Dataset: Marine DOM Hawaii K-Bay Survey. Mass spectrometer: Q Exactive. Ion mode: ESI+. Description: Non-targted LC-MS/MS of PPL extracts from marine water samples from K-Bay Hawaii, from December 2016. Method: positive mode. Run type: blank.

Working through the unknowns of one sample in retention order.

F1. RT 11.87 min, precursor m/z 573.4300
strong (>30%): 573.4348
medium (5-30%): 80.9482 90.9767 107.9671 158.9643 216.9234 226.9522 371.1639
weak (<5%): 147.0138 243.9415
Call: Tentative composition C30H62NaO8+. Another ion of the same compound would help confirm this.

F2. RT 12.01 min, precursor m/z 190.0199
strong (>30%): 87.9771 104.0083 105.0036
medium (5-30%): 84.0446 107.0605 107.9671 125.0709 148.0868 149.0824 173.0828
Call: Unassigned.

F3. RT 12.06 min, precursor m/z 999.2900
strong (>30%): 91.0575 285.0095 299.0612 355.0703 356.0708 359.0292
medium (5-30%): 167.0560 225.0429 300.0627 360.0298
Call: Likely siloxane background ion. Confidence 0.95.

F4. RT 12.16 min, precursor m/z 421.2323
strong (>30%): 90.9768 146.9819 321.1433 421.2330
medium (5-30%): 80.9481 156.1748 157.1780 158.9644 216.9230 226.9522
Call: [M+Na]+ of C18H39O7P; best candidate, uncertain: Tri(butoxyethyl)phosphate, CCCCOCCOP(=O)(OCCOCCCC)OCCOCCCC.

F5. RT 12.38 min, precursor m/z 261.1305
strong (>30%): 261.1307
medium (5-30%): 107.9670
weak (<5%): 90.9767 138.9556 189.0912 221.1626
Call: Candidate ion formulas, none certain: C16H21OS+ 0.16.

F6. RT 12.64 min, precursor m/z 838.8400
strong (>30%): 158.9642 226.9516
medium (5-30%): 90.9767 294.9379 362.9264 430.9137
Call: Likely salt cluster ion: C12H8O20F6Na11+. This scan alone may not settle the call. Confidence 0.84.

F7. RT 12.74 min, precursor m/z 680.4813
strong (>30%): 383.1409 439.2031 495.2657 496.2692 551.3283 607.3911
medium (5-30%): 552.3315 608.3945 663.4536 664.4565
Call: Likely Tris(2,4-di-tert-butylphenyl)phosphate, CC(C)(C)c1ccc(OP(=O)(Oc2ccc(C(C)(C)C)cc2C(C)(C)C)Oc2ccc(C(C)(C)C)cc2C(C)(C)C)c(C(C)(C)C)c1 (C42H63O4P, [M+NH4]+). Confidence 0.86.
Peak formulas, by exact mass: 663.4536: C42H64O4P+; 607.3911: C38H56O4P+; 551.3283: C34H48O4P+; 495.2657: C30H40O4P+; 439.2031: C26H32O4P+; 383.1409: C22H24O4P+
Chance of each structure for C42H63O4P [M+NH4]+: 0.86 Tris(2,4-di-tert-butylphenyl)phosphate, CC(C)(C)c1ccc(OP(=O)(Oc2ccc(C(C)(C)C)cc2C(C)(C)C)Oc2ccc(C(C)(C)C)cc2C(C)(C)C)c(C(C)(C)C)c1; 0.14 not listed

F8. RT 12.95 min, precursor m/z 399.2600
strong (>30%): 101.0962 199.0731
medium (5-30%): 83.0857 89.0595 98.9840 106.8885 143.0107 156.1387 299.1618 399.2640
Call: Tentative composition C19H35N4O5+. The call may need more than this one scan. Confidence 0.54.
Peak formulas, by exact mass: 399.2640: C19H35N4O5+ precursor; 299.1618: C14H23N2O5+; 199.0731: C11H9N3O+•; 156.1387: C9H18NO+; 101.0962: C6H13O+; 83.0857: C6H11+

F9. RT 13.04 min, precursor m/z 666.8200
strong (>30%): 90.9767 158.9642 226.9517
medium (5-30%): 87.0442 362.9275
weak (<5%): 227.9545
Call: Likely inorganic or metal-containing ion. Confidence 0.80.

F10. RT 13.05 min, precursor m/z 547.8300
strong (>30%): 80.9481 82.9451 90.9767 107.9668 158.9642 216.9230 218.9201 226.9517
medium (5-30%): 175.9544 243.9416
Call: Likely inorganic or metal-containing ion. Confidence 0.80.

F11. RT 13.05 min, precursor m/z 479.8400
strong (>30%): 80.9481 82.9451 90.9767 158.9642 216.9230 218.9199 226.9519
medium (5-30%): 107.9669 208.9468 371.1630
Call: Likely inorganic or metal-containing ion. Confidence 0.80.

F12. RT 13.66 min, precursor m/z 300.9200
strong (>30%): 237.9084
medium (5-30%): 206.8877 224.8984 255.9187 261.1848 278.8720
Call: Likely inorganic or metal-containing ion. Confidence 0.80.

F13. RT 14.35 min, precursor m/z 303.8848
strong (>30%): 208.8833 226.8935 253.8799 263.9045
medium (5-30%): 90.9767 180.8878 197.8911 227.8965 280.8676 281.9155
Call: Likely inorganic or metal-containing ion. Confidence 0.80.

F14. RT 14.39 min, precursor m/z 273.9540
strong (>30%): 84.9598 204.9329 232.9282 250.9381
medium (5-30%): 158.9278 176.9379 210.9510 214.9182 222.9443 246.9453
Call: Likely inorganic or metal-containing ion. Confidence 0.80.

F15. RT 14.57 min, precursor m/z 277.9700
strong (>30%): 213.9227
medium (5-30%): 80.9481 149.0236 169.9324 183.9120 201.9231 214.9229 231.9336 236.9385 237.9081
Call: Likely inorganic or metal-containing ion. Confidence 0.80.

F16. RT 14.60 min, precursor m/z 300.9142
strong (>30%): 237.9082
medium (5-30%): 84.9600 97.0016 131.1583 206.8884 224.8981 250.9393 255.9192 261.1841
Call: Likely inorganic or metal-containing ion. Confidence 0.80.
